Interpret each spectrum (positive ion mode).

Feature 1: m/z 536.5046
250.2533 (107) C17H32N+
251.2570 (24)
262.2535 (1000) C18H32N+
263.2569 (209)
264.2665 (51)
280.2645 (150) C18H34NO+
281.2679 (32)
282.2802 (27)
Best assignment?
A weak lead: Cer 34:2;O2, C34H65NO3, [M+H]+. Elutes at 10.7 min.

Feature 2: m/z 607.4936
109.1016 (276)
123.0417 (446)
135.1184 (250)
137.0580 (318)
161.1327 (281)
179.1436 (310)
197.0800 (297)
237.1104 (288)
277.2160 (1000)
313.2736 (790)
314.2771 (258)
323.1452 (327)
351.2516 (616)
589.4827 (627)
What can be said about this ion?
Tentative composition C37H67O6+. Elutes at 10.7 min.

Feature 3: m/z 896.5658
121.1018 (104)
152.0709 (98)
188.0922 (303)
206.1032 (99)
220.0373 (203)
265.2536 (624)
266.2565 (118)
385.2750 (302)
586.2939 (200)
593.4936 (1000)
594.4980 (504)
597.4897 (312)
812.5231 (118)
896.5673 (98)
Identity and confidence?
Fragments with one fitting formula: 152.0709 C8H10NO2+, 121.1018 C9H13+. Elutes at 10.1 min.

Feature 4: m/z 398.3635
81.0711 (70)
86.0968 (1000) C5H12N+
95.0852 (96) C7H11+
109.1005 (73) C8H13+
123.0426 (244)
132.1020 (930) C6H14NO2+
133.1050 (103)
164.0811 (54)
179.0686 (56)
181.0868 (54)
184.0727 (85)
209.0801 (102)
237.1109 (80)
383.3347 (57)
Which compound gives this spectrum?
Tentatively 4-methyl-2-(octadecanoylamino)pentanoic acid, CCCCCCCCCCCCCCCCCC(=O)NC(CC(C)C)C(=O)O or a related isomer (C24H47NO3, [M+H]+). Class: Carboxylic acids and derivatives. Elutes at 9.3 min.
Possible structures for C24H47NO3 [M+H]+ (probability): 4-methyl-2-(octadecanoylamino)pentanoic acid, CCCCCCCCCCCCCCCCCC(=O)NC(CC(C)C)C(=O)O, p=0.66; not listed, p=0.34

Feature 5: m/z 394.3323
81.0698 (115) C6H9+
86.0968 (948) C5H12N+
95.0853 (173) C7H11+
109.1015 (148) C8H13+
111.0797 (131) C7H11O+
123.0417 (144)
132.1013 (1000) C6H14NO2+
133.1044 (141)
193.0846 (143)
201.1634 (109) C15H21+
207.1010 (97) C12H15O3+
209.0803 (281)
223.0950 (97)
237.1133 (101)
Annotation?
Likely the lipid FA 18:2 amide of leucine (C24H43NO3, [M+H]+). Elutes at 8.5 min.

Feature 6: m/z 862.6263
184.0739 (177) C9H12O4+•
251.2374 (160) C17H31O+
252.2677 (130)
264.2690 (1000) C18H34N+
265.2725 (242)
282.2795 (153) C18H36NO+
283.0188 (176)
502.4962 (139)
520.5092 (700) C34H66NO2+
521.5150 (328)
556.4821 (246)
601.5204 (254)
602.5270 (121) C39H70O4+•
603.5360 (111) C39H71O4+
Which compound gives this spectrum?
Likely the lipid Hex2Cer 34:1;O2 (C46H87NO13, [M+H]+). Elutes at 10.0 min.

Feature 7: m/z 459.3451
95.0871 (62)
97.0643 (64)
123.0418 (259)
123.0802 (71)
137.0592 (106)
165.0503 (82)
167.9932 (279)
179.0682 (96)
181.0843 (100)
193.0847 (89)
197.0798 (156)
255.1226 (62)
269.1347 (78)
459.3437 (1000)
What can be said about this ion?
Unknown. Elutes at 10.2 min.

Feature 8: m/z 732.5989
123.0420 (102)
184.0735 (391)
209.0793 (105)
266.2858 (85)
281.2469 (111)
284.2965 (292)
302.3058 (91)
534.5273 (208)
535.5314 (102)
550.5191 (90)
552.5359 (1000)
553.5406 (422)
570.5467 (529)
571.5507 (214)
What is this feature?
Neutral losses: C6H10O5 to 570.5467, C6H12O6 to 552.5359. Elutes at 10.2 min.

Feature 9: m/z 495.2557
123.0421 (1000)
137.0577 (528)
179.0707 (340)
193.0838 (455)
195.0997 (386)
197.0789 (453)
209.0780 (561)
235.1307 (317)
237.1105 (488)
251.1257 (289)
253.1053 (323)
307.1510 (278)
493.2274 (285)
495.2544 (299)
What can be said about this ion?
Candidate ion formulas, none certain: C24H40NaO9+ 0.12. Elutes at 12.6 min.

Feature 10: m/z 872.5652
121.1024 (89) C9H13+
188.0914 (244) C8H14NO4+
203.1796 (96) C15H23+
220.0369 (164) C7H11NO5P+
265.2523 (446) C18H33O+
304.0803 (88) C8H19NO9P+
361.2741 (192) C23H37O3+
562.2927 (127) C27H47O10P+•
569.4945 (1000) C38H65O3+
570.4965 (487)
573.4890 (569) C37H65O4+
574.4929 (141)
788.5212 (95)
872.5631 (85) C46H83NO12P+ precursor
Annotation?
Tentative composition C46H83NO12P+. Elutes at 10.2 min.

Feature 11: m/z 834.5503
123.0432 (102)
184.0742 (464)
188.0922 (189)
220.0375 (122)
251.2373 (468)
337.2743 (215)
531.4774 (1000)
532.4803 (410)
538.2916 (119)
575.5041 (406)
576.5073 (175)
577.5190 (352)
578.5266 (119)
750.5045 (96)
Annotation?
No confident match or formula. Elutes at 10.1 min.

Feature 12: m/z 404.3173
95.0843 (40)
97.0659 (78) C6H9O+
107.0488 (40)
109.1001 (45)
120.0811 (1000) C8H10N+
121.0864 (69)
123.0415 (56)
123.0816 (47) C8H11O+
137.0576 (50)
166.0866 (294) C9H12NO2+
184.0729 (98)
255.1229 (38)
264.2731 (56)
404.3192 (54) C25H42NO3+ precursor
Identity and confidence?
Likely Phe-C16:0, CCCCCCCCCCCCCCCC(=O)NC(Cc1ccccc1)C(=O)O or a close isomer (C25H41NO3, [M+H]+). Class: Carboxylic acids and derivatives. Elutes at 8.8 min.
Possible structures for C25H41NO3 [M+H]+ (probability): Phe-C16:0, CCCCCCCCCCCCCCCC(=O)NC(Cc1ccccc1)C(=O)O, p=0.79; not listed, p=0.21

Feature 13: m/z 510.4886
224.2377 (104) C15H30N+
236.2378 (1000) C16H30N+
237.2407 (159)
250.2539 (53) C17H32N+
252.2682 (26)
254.2481 (153) C16H32NO+
255.2515 (25)
256.2631 (24)
264.2689 (238) C18H34N+
265.2722 (50)
282.2791 (36)
Identity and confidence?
Likely the lipid Cer 32:1;O2 (C32H63NO3, [M+H]+). Elutes at 10.6 min.

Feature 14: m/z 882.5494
109.1007 (99) C8H13+
121.0993 (108)
184.0735 (252) C5H15NO4P+
188.0910 (230)
206.1021 (134) C8H16NO5+
220.0375 (96) C7H11NO5P+
251.2386 (631)
252.2415 (179)
385.2745 (309) C25H37O3+
579.4772 (1000)
580.4835 (478)
581.4830 (126)
586.2964 (134)
798.5118 (127)
What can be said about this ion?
Tentative composition C47H81NO12P+. Elutes at 9.8 min.

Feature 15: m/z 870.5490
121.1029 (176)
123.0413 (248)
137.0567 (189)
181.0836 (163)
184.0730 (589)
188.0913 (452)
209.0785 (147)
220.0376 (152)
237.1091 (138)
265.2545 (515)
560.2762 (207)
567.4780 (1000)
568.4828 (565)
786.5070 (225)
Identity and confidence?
No confident match or formula. Elutes at 9.9 min.

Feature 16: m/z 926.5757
188.0925 (97) C8H14NO4+
220.0377 (92) C7H11NO5P+
268.0602 (30)
286.0706 (37)
304.0780 (61)
339.2892 (87) C21H39O3+
387.2900 (68) C25H39O3+
392.2094 (34)
623.5038 (1000)
624.5078 (458)
625.5139 (118)
842.5347 (72) C48H77NO9P+
843.5348 (54)
926.5759 (46)
Annotation?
Ion C49H85NO13P+, likely [M+H]+ of C49H84NO13P; structure open. Class: Glycerophospholipids. Elutes at 10.2 min.
Possible structures for C49H84NO13P [M+H]+ (probability): CCC=CCC=CCC=CCC=CCC=CCC=CCCC(=O)OC(COC(=O)CCCCCCCCCCCCCCC)COP(=O)(O)OCCNCC1(O)OCC(O)C(O)C1O, p=0.47; not listed, p=0.53

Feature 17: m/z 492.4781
123.0425 (44)
209.0774 (33)
224.2384 (118) C15H30N+
236.2380 (1000) C16H30N+
237.2410 (211)
250.2555 (50)
251.1277 (32)
252.2703 (33)
254.2486 (152) C16H32NO+
255.2519 (37)
256.2656 (34)
264.2695 (225) C18H34N+
265.2732 (54)
282.2784 (40)
What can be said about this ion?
A weak lead: Cer 32:1;O2, C32H63NO3, [M+H-H2O]+. Elutes at 10.6 min.

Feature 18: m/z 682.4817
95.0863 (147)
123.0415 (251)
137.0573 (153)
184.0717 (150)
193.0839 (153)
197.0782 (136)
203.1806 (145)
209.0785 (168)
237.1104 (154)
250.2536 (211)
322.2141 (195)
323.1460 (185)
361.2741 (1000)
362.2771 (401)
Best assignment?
Unassigned. Elutes at 10.1 min.

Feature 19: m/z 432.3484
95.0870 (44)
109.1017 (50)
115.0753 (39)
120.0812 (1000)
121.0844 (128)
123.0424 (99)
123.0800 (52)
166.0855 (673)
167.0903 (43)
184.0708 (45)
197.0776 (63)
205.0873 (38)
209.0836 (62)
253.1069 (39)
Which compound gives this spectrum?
Fragments with one fitting formula: 120.0812 C8H10N+, 109.1017 C8H13+. Commonly read as 120.0812 (phenylalanine immonium), though other structures fit. Elutes at 9.3 min.

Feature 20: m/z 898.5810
121.1014 (80) C9H13+
188.0922 (241) C8H14NO4+
220.0378 (164) C7H11NO5P+
265.2532 (459) C18H33O+
266.2578 (100)
387.2899 (206) C25H39O3+
588.3076 (155) C29H49O10P+•
593.4925 (80)
595.5096 (1000) C40H67O3+
596.5121 (444)
597.5143 (110)
599.5032 (230) C39H67O4+
814.5370 (128)
898.5801 (99) C48H85NO12P+ precursor
Best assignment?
Tentative composition C48H85NO12P+. Elutes at 10.3 min.

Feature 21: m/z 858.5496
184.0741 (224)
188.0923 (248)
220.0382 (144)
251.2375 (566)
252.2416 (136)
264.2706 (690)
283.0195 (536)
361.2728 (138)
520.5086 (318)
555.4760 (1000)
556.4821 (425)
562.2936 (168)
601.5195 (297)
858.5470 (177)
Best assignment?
No confident match or formula. Elutes at 10.0 min.

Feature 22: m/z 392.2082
166.9863 (93)
167.9939 (1000) C7H6NS2+
168.9957 (96)
169.9897 (83)
392.2079 (555) C22H34NOS2+ precursor
What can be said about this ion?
Ion C22H34NOS2+, likely [M+H]+ of C22H33NOS2; structure open. Elutes at 10.2 min.
Possible structures for C22H33NOS2 [M+H]+ (probability): CCCCCCCCCCCCCCC(=O)Sc1nc2ccccc2s1 (in silico), p=0.14; not listed, p=0.86

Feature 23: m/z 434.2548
136.0233 (21)
165.0901 (31)
166.0949 (21)
166.9853 (63)
167.9938 (1000) C7H6NS2+
168.9956 (79)
169.9894 (61)
434.2552 (682) C25H40NOS2+ precursor
Which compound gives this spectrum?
Tentative composition C25H40NOS2+. Elutes at 11.0 min.
Possible structures for C25H39NOS2 [M+H]+ (probability): CCCCCCCCCCCCCCCCCC(=O)Sc1nc2ccccc2s1 (in silico), p=0.11; not listed, p=0.89

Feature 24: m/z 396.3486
83.0853 (119) C6H11+
86.0968 (1000) C5H12N+
95.0854 (102) C7H11+
121.1002 (123)
123.0409 (111)
132.1022 (914) C6H14NO2+
149.1306 (91)
167.9926 (92)
184.0725 (104)
193.0831 (92)
209.0793 (519)
223.0934 (163)
237.1080 (159)
267.1206 (128)
Annotation?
Likely the lipid FA 18:1 amide of leucine (C24H45NO3, [M+H]+). Elutes at 8.9 min.

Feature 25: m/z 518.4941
123.0419 (37)
250.2534 (113) C17H32N+
251.2582 (30)
256.2638 (20)
262.2534 (1000) C18H32N+
263.2560 (206)
264.2664 (60)
280.2632 (149) C18H34NO+
281.2680 (30)
518.4918 (24) C34H64NO2+ precursor
What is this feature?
A weak lead: Cer 34:2;O2, C34H65NO3, [M+H-H2O]+. Elutes at 10.7 min.

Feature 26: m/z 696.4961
123.0417 (207)
123.0807 (107) C8H11O+
137.0589 (101)
193.0834 (110)
203.1788 (172) C15H23+
209.0797 (224)
237.1100 (132)
238.2510 (127)
251.2381 (115) C17H31O+
295.1528 (109)
323.1473 (131)
336.2314 (269)
361.2744 (1000) C23H37O3+
362.2789 (235)
What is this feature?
Ion C39H71NO7P+, likely [M+H]+ of C39H70NO7P; structure open. Class: Glycerophospholipids. Elutes at 10.8 min.

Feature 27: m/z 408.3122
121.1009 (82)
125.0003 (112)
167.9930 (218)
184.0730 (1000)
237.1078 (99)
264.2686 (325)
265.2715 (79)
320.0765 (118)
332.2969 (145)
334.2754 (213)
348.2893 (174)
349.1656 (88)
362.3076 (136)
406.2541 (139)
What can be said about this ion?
Neutral losses: CH2O2 to 362.3076. Fragments with one fitting formula: 121.1009 C9H13+. Elutes at 9.1 min.

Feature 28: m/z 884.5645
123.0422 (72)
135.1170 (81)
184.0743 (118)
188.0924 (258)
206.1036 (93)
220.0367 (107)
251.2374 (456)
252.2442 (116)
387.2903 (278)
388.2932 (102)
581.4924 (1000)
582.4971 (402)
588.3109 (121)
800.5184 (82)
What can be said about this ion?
Fragments with one fitting formula: 135.1170 C10H15+. Elutes at 10.0 min.

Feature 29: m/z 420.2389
95.0870 (28)
97.0656 (24)
109.1011 (25)
123.0426 (24)
136.0211 (22)
153.0545 (71)
166.9867 (41)
167.9938 (1000) C7H6NS2+
168.9956 (95)
169.9903 (75)
179.0680 (21)
193.0849 (26)
418.2233 (68)
420.2388 (844) C24H38NOS2+ precursor
What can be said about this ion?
Tentative composition C24H38NOS2+. Elutes at 10.7 min.
Possible structures for C24H37NOS2 [M+H]+ (probability): CCCCCCCCCCCCCCCCC(=O)Sc1nc2ccccc2s1 (in silico), p=0.20; not listed, p=0.80

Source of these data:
Source given for the study: food metagenome
Instrument: maXis
Preparation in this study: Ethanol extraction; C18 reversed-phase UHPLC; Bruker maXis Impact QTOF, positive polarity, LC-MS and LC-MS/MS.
Study design: Untargeted metabolomics of food samples from an Amazonian community along an urbanization gradient, compared with foods from a New York setting. Foods were extracted in ethanol and profiled by LC-MS/MS; no intervention design.
Sample metadata: food: Cow liver with onion; material: food; method: C18 RP-UHPLC, maXis Impact, positive mode; setting: Amazon food; extract: ethanol
Project: UrbanizationGradient Foods
Repository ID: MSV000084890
